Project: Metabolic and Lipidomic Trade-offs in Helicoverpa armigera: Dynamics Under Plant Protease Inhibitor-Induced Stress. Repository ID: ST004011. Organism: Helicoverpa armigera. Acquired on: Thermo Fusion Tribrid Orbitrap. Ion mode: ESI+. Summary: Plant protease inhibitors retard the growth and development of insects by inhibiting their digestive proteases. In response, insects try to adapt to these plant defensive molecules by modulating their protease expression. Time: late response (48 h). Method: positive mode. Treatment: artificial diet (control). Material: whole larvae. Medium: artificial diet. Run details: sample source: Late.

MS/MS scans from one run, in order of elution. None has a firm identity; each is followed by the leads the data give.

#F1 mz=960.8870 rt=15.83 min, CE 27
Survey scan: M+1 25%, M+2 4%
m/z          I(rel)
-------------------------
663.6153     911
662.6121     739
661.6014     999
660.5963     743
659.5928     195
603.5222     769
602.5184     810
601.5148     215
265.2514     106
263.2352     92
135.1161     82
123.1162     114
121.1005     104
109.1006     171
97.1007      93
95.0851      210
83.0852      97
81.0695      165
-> The ion is C61H116NO6+. What was isolated is the M+2 isotope of that ion.

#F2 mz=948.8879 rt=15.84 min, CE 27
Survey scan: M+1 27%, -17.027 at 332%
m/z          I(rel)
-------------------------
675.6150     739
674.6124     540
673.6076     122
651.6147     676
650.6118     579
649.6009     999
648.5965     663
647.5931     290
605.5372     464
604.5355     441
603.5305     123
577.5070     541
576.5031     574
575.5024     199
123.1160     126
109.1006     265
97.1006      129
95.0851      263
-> The ion is C60H116NO6+. What was isolated is the M+2 isotope of that ion.

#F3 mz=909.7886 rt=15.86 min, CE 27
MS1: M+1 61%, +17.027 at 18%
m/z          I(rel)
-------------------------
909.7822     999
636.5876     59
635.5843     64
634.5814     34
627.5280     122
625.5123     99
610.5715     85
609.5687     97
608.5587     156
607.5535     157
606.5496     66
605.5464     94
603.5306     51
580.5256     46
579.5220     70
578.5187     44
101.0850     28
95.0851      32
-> Best ion formula, uncertain: C57H106NaO6+.

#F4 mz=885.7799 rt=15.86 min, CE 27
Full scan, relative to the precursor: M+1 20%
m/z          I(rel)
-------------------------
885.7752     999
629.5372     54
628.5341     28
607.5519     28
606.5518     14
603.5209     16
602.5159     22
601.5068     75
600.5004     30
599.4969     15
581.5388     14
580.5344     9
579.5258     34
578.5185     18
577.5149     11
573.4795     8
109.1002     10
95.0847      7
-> The ion is C55H104NaO6+. What was isolated is the M+2 isotope of that ion.

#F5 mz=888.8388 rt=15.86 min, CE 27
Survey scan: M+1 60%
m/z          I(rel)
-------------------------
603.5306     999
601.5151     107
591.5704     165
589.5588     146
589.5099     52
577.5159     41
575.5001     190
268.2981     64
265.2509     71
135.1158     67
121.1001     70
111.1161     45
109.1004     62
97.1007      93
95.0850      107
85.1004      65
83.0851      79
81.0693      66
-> Best ion formula, uncertain: C57H110NO5+.
Fragment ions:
  m/z 603.5306 C39H71O4+
  m/z 591.5704 C39H75O3+
  m/z 577.5159 C37H69O4+
  m/z 575.5001 C37H67O4+
  m/z 268.2981 C18H38N+
  m/z 265.2509 C18H33O+
  m/z 135.1158 C10H15+
  m/z 121.1001 C9H13+
  m/z 111.1161 C8H15+
  m/z 109.1004 C8H13+
  m/z 97.1007 C7H13+
  m/z 95.0850 C7H11+
  m/z 85.1004 C6H13+
  m/z 83.0851 C6H11+
  m/z 81.0693 C6H9+

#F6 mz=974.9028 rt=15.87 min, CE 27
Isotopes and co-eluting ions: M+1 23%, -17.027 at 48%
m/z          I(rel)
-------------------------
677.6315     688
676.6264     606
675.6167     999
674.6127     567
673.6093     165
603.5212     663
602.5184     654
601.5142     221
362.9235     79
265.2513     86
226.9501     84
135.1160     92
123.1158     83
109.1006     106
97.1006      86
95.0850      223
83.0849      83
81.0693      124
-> The ion is C62H118NO6+. What was isolated is the M+2 isotope of that ion.

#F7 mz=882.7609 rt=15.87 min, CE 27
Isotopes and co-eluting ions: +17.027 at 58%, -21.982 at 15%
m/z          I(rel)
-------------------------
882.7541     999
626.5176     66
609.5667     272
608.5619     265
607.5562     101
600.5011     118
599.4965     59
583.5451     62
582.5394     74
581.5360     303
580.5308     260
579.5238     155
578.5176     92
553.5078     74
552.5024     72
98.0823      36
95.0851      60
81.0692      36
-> The ion is C55H102NaO6+. What was isolated is the M+1 isotope of that ion.

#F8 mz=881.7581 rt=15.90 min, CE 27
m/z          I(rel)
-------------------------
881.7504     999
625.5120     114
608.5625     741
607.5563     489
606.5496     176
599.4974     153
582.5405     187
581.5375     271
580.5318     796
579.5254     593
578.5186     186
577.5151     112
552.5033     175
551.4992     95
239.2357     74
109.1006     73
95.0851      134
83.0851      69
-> The ion is C55H102NaO6+. A better scan would help confirm this. Much of the strong signal is not assigned to this ion. The spectrum may be mixed.
